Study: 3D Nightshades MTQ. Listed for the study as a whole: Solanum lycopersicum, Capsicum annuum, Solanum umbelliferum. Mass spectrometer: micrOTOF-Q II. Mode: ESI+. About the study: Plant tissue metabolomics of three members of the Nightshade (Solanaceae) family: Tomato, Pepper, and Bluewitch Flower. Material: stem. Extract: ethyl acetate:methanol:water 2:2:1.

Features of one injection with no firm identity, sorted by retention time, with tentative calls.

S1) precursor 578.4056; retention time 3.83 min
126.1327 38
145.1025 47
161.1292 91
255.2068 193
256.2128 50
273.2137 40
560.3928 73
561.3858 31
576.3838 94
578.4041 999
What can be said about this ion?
Best ion formula, uncertain: C33H56NO7+.

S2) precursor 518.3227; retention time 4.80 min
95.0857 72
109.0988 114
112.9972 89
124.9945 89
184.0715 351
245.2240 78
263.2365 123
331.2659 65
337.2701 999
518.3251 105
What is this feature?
Likely formula C26H48NO7P ([M+H]+, ion C26H49NO7P+). This scan alone may not settle the call.
Assigned peaks: 518.3251 = precursor; 337.2701 = C21H37O3+; 263.2365 = C18H31O+; 245.2240 = C18H29+; 184.0715 = C5H15NO4P+; 109.0988 = C8H13+; 95.0857 = C7H11+

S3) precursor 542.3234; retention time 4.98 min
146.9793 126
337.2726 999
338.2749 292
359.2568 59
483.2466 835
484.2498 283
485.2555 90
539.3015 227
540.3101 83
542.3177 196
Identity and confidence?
Likely formula C26H50NO7P ([M+Na]+, ion C26H50NNaO7P+).
Assigned peaks: 542.3177 = precursor; 483.2466 = C23H41NaO7P+ (loss of C3H9N)

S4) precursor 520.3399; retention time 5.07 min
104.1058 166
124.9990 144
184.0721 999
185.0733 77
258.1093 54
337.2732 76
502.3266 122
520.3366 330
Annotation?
A weak lead: LPC 18:2, C26H50NO7P, [M+H]+.
Assigned peaks: 520.3366 = precursor; 502.3266 = C26H49NO6P+ (loss of H2O); 337.2732 = C21H37O3+; 184.0721 = C5H15NO4P+; 124.9990 = C2H6O4P+; 104.1058 = C5H14NO+

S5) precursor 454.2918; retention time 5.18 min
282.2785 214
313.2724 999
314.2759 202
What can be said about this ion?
Likely the lipid LPE 16:0 (C21H44NO7P, [M+H]+).
Assigned peaks: 313.2724 = C19H37O3+; 282.2785 = C18H36NO+

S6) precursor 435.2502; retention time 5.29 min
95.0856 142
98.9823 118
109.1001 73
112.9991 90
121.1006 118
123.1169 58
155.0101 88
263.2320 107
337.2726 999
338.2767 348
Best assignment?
Likely the lipid LPA 18:2 (C21H39O7P, [M+H]+).
Assigned peaks: 337.2726 = C21H37O3+ (loss of H3PO4); 123.1169 = C9H15+; 121.1006 = C9H13+; 112.9991 = CH6O4P+; 109.1001 = C8H13+; 98.9823 = H4O4P+; 95.0856 = C7H11+

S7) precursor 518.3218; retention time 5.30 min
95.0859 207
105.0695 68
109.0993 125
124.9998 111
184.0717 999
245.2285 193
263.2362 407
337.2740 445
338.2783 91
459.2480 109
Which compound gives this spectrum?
A weak lead: LPC 18:3, C26H48NO7P, [M+H]+.
Assigned peaks: 459.2480 = C23H40O7P+ (loss of C3H9N); 337.2740 = C21H37O3+; 263.2362 = C18H31O+; 184.0717 = C5H15NO4P+; 124.9998 = C2H6O4P+; 109.0993 = C8H13+; 105.0695 = C8H9+; 95.0859 = C7H11+

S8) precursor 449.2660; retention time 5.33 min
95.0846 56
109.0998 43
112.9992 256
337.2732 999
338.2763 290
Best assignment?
Tentatively CCCCCC=CCC=CCCCCCCCC(=O)OCC(O)COP(=O)(O)OC or a related isomer (C22H41O7P, [M+H]+). Likely class: Glycerophospholipids.
Assigned peaks: 337.2732 = C21H37O3+; 112.9992 = CH6O4P+; 109.0998 = C8H13+; 95.0846 = C7H11+
Possible structures for C22H41O7P [M+H]+ (probability): CCCCCC=CCC=CCCCCCCCC(=O)OCC(O)COP(=O)(O)OC: 0.59; CCCCCC=CCC=CCCCCCCCC(=O)OC(CO)COP(=O)(O)OC (in silico): 0.04; other: 0.37

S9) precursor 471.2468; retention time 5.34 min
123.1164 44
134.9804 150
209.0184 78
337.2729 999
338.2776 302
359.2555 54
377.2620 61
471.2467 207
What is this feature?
Likely formula C22H41O7P ([M+Na]+, ion C22H41NaO7P+). Likely class: Glycerophospholipids.
Assigned peaks: 471.2467 = precursor; 377.2620 = C21H38NaO4+ (loss of CH3O3P); 359.2555 = C21H36NaO3+; 134.9804 = CH5NaO4P+; 123.1164 = C9H15+
Possible structures for C22H41O7P [M+Na]+ (probability): CCCCCC=CCC=CCCCCCCCC(=O)OCC(O)COP(=O)(O)OC: 0.48; CCCCCC=CCC=CCCCCCCCC(=O)OC(CO)COP(=O)(O)OC (in silico): 0.06; other: 0.46

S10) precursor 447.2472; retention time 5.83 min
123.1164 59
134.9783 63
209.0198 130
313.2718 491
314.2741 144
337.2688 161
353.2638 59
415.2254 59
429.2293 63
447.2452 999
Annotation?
Tentatively CCCCCCCCCCCCCCCC(=O)OCC(O)COP(=O)(O)OC or a related isomer (C20H41O7P, [M+Na]+).
Assigned peaks: 447.2452 = precursor; 353.2638 = C19H38NaO4+ (loss of CH3O3P); 337.2688 = C19H38NaO3+; 313.2718 = C19H37O3+; 123.1164 = C9H15+
Possible structures for C20H41O7P [M+Na]+ (probability): CCCCCCCCCCCCCCCC(=O)OCC(O)COP(=O)(O)OC: 0.60; other: 0.40

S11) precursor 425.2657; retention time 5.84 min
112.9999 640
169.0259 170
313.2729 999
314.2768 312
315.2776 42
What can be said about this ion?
Tentatively CCCCCCCCCCCCCCCC(=O)OCC(O)COP(=O)(O)OC or a related isomer (C20H41O7P, [M+H]+).
Assigned peaks: 313.2729 = C19H37O3+; 112.9999 = CH6O4P+
Possible structures for C20H41O7P [M+H]+ (probability): CCCCCCCCCCCCCCCC(=O)OCC(O)COP(=O)(O)OC: 0.60; CCCCCCCCCCCCCCCC(=O)OC(CO)COP(=O)(O)OC (in silico): 0.05; other: 0.35

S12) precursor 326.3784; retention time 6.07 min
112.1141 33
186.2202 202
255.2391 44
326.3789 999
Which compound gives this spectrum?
Tentatively Didecyl-dimethylammonium, CCCCCCCCCC[N+](C)(C)CCCCCCCCCC or a related isomer (C22H48N, [M]+). Likely class: Organonitrogen compounds.
Assigned peaks: 326.3789 = precursor; 186.2202 = C12H28N+
Possible structures for C22H48N [M]+ (probability): Didecyl-dimethylammonium, CCCCCCCCCC[N+](C)(C)CCCCCCCCCC: 0.68; other: 0.32

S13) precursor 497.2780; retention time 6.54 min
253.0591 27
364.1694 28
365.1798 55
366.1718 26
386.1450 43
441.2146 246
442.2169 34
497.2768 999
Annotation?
[M+Na]+ of C28H43O4P; best candidate, uncertain: bis(2,4-ditert-butylphenyl) hydrogen phosphate, CC(C)(C)c1ccc(OP(=O)(O)Oc2ccc(C(C)(C)C)cc2C(C)(C)C)c(C(C)(C)C)c1. Another ion of the same compound would help confirm this.
Assigned peaks: 497.2768 = precursor; 441.2146 = C24H35NaO4P+ (loss of C4H8); 365.1798 = C18H31NaO4P+

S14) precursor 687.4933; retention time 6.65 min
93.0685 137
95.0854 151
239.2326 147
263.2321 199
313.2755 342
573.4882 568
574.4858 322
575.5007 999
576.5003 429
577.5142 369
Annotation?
Tentatively CCCCCC=CCC=CCCCCCCCC(=O)OC(COC(=O)CCCCCCCCCCCCCCC)COP(=O)(O)OC or a related isomer (C38H71O8P, [M+H]+).
Assigned peaks: 575.5007 = C37H67O4+; 573.4882 = C37H65O4+; 313.2755 = C19H37O3+; 95.0854 = C7H11+; 93.0685 = C7H9+
Possible structures for C38H71O8P [M+H]+ (probability): CCCCCC=CCC=CCCCCCCCC(=O)OC(COC(=O)CCCCCCCCCCCCCCC)COP(=O)(O)OC: 0.58; CCCCCC=CCC=CCCCCCCCC(=O)OCC(COP(=O)(O)OC)OC(=O)CCCCCCCCCCCCCCC (in silico): 0.04; other: 0.38

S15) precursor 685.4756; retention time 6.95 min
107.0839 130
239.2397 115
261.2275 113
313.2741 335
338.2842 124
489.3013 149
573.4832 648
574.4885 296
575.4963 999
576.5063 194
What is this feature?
Likely CCC=CCC=CCC=CCCCCCCCC(=O)OC(COC(=O)CCCCCCCCCCCCCCC)COP(=O)(O)OC or a close isomer (C38H69O8P, [M+H]+).
Assigned peaks: 313.2741 = C19H37O3+; 107.0839 = C8H11+
Possible structures for C38H69O8P [M+H]+ (probability): CCC=CCC=CCC=CCCCCCCCC(=O)OC(COC(=O)CCCCCCCCCCCCCCC)COP(=O)(O)OC: 0.17; CCCC=CCC=CCCCCCCCC(=O)OC(COC(=O)CCCCCCCC=CCCCCCCCC)COP(=O)(O)OC: 0.11; CCC=CCC=CCC=CCCCCCCCCCC(=O)OC(COC(=O)CCCCCCCCCCCCC)COP(=O)(O)OC: 0.07; CCCCC=CCCCCCCCC(=O)OCC(COP(=O)(O)OC)OC(=O)CCCCCCCCCC=CCC=CCCCCC: 0.05; CCCCCC=CCC=CCC=CCCCCCCCCC(=O)OC(COC(=O)CCCCCCCCCCC)COP(=O)(O)OC: 0.04; other: 0.56

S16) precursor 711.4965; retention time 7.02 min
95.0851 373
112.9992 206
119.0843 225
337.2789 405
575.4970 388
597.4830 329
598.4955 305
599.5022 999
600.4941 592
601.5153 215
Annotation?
Tentatively CCCCCC=CCC=CCCCCCCCC(=O)OCC(COP(=O)(O)OC)OC(=O)CCCCCCCC=CCC=CCCCCC or a related isomer (C40H71O8P, [M+H]+).
Assigned peaks: 601.5153 = C39H69O4+; 599.5022 = C39H67O4+; 119.0843 = C9H11+; 112.9992 = CH6O4P+; 95.0851 = C7H11+
Possible structures for C40H71O8P [M+H]+ (probability): CCCCCC=CCC=CCCCCCCCC(=O)OCC(COP(=O)(O)OC)OC(=O)CCCCCCCC=CCC=CCCCCC: 0.16; CCCCC=CCC=CCCCCCCCC(=O)OCC(COP(=O)(O)OCC)OC(=O)CCCCCCCC=CCC=CCCCCC: 0.05; CCCCC=CCC=CCCCCCCCC(=O)OCC(COP(=O)(O)OC)OC(=O)CCCCCCCC=CCC=CCCCCCC: 0.03; CCCC=CCC=CCCCCCCCC(=O)OCC(COP(=O)(O)OC)OC(=O)CCCCCCCCCC=CCC=CCCCCC: 0.03; other: 0.73

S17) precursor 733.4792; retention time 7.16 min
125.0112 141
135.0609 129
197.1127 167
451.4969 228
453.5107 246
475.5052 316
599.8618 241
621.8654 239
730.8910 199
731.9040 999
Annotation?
The ion is C40H71NaO8P+. Another ion of the same compound would help confirm this. Much of the strong signal is not assigned to this ion.

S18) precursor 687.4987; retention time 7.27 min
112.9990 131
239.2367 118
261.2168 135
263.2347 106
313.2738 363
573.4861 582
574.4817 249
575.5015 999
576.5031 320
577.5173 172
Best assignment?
Tentatively CCCCCC=CCC=CCCCCCCCC(=O)OC(COC(=O)CCCCCCCCCCCCCCC)COP(=O)(O)OC or a related isomer (C38H71O8P, [M+H]+).
Assigned peaks: 577.5173 = C37H69O4+; 575.5015 = C37H67O4+; 573.4861 = C37H65O4+; 313.2738 = C19H37O3+; 263.2347 = C18H31O+; 261.2168 = C18H29O+; 239.2367 = C16H31O+; 112.9990 = CH6O4P+
Possible structures for C38H71O8P [M+H]+ (probability): CCCCCC=CCC=CCCCCCCCC(=O)OC(COC(=O)CCCCCCCCCCCCCCC)COP(=O)(O)OC: 0.59; CCCCCC=CCC=CCCCCCCCC(=O)OCC(COP(=O)(O)OC)OC(=O)CCCCCCCCCCCCCCC (in silico): 0.04; other: 0.37

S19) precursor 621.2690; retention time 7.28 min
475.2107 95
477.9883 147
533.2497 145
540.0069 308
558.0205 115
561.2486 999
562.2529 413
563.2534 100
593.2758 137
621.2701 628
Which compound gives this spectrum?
Best ion formula, uncertain: C36H37N4O6+.
Assigned peaks: 621.2701 = precursor; 593.2758 = C35H37N4O5+ (loss of CO); 561.2486 = C34H33N4O4+ (loss of C2H4O2); 533.2497 = C33H33N4O3+ (loss of C3H4O3); 475.2107 = C30H27N4O2+

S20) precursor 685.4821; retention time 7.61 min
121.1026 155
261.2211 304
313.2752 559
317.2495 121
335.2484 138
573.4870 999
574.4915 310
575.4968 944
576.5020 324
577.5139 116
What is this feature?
Tentatively CCC=CCC=CCC=CCCCCCCCC(=O)OC(COC(=O)CCCCCCCCCCCCCCC)COP(=O)(O)OC or a related isomer (C38H69O8P, [M+H]+).
Assigned peaks: 573.4870 = C37H65O4+; 317.2495 = C21H33O2+; 313.2752 = C19H37O3+; 261.2211 = C18H29O+
Possible structures for C38H69O8P [M+H]+ (probability): CCC=CCC=CCC=CCCCCCCCC(=O)OC(COC(=O)CCCCCCCCCCCCCCC)COP(=O)(O)OC: 0.57; CCC=CCC=CCC=CCCCCCCCCCC(=O)OC(COC(=O)CCCCCCCCCCCCC)COP(=O)(O)OC: 0.04; other: 0.39

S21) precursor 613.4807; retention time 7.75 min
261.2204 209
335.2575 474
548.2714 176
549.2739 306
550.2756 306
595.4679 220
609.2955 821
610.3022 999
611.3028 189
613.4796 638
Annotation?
Best ion formula, uncertain: C39H65O5+. Much of the strong signal is not assigned to this ion.

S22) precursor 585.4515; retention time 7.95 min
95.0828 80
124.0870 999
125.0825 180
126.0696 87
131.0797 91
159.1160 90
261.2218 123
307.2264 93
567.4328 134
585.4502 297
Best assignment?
Best ion formula, uncertain: C37H61O5+.
Assigned peaks: 585.4502 = precursor; 567.4328 = C37H59O4+ (loss of H2O); 307.2264 = C19H31O3+; 261.2218 = C18H29O+; 159.1160 = C12H15+

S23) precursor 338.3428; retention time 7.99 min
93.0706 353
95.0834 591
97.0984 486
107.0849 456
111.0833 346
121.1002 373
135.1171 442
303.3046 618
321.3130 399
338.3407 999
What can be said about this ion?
A weak lead: FA 22:1 amide, C22H43NO, [M+H]+.
Assigned peaks: 338.3407 = precursor; 321.3130 = C22H41O+ (loss of NH3); 303.3046 = C22H39+ (loss of H2O + NH3); 135.1171 = C10H15+; 121.1002 = C9H13+; 107.0849 = C8H11+; 95.0834 = C7H11+; 93.0706 = C7H9+

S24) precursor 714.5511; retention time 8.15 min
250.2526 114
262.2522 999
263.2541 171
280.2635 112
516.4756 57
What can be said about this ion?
A weak lead: HexCer 34:2;O3, C40H75NO9, [M+H]+.
Assigned peaks: 516.4756 = C34H62NO2+; 280.2635 = C18H34NO+; 262.2522 = C18H32N+; 250.2526 = C17H32N+

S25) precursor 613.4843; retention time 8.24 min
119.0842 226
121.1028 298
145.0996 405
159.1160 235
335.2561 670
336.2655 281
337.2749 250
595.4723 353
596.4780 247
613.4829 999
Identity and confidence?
Likely formula C39H64O5 ([M+H]+, ion C39H65O5+).
Assigned peaks: 613.4829 = precursor; 595.4723 = C39H63O4+ (loss of H2O); 337.2749 = C21H37O3+; 335.2561 = C21H35O3+; 159.1160 = C12H15+; 145.0996 = C11H13+; 119.0842 = C9H11+

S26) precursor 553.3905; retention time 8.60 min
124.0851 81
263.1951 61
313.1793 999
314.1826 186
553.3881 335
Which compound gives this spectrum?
Likely formula C30H58O5S ([M+Na]+, ion C30H58NaO5S+).
Assigned peaks: 553.3881 = precursor; 263.1951 = C15H28NaO2+
Possible structures for C30H58O5S [M+Na]+ (probability): Didodecyl 3,3'-sulphinylbispropionate, CCCCCCCCCCCCOC(=O)CC[S+]([O-])CCC(=O)OCCCCCCCCCCCC: 0.37; other: 0.63

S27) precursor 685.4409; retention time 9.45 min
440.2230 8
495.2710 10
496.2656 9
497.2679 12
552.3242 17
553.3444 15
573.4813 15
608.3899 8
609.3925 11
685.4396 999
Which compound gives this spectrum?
Best ion formula, uncertain: C42H63NaO4P+. Another ion of the same compound would help confirm this.

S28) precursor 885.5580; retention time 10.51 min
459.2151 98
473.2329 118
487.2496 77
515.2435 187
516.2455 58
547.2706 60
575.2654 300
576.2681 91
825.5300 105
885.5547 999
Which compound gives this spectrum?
Best ion formula, uncertain: C55H73N4O6+.
Assigned peaks: 885.5547 = precursor; 825.5300 = C53H69N4O4+ (loss of C2H4O2); 575.2654 = C35H35N4O4+; 547.2706 = C34H35N4O3+

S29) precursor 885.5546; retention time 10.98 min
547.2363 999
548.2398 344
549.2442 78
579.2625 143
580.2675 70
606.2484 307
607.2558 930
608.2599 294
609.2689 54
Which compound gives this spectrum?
Likely formula C55H72N4O6 ([M+H]+, ion C55H73N4O6+). Likely class: Tetrapyrroles and derivatives.
Assigned peaks: 609.2689 = C35H37N4O6+; 607.2558 = C35H35N4O6+; 579.2625 = C34H35N4O5+; 547.2363 = C33H31N4O4+
Possible structures for C55H72N4O6 [M+H]+ (probability): C=CC1=C(C)C2=NC1=CC1=NC(=C(CC)C1=CO)C=c1[nH]c3c(c1C)C(=O)C(C(=O)OC)C=3C1=NC(=C2)C(C)C1CCC(=O)OCC=C(C)CCCC(C)CCCC(C)CCCC(C)C: 0.30; C=CC1=C(C)C2=NC1=CC1=NC(=CC3=NC4=C(C5=NC(=C2)C(C)C5CCC(=O)OCC=C(C)CCCC(C)CCCC(C)CCCC(C)C)C(O)(C(=O)OC)C(=O)C4=C3C)C(CC)=C1C: 0.07; C=CC1=C2C=C3N=C(C=c4[nH]c5c(c4C)C(=O)C(C(=O)OC)C=5C4=NC(=CC(=N2)C1=CO)C(C)C4CCC(=O)OCC=C(C)CCCC(C)CCCC(C)CCCC(C)C)C(CC)=C3C: 0.04; other: 0.59
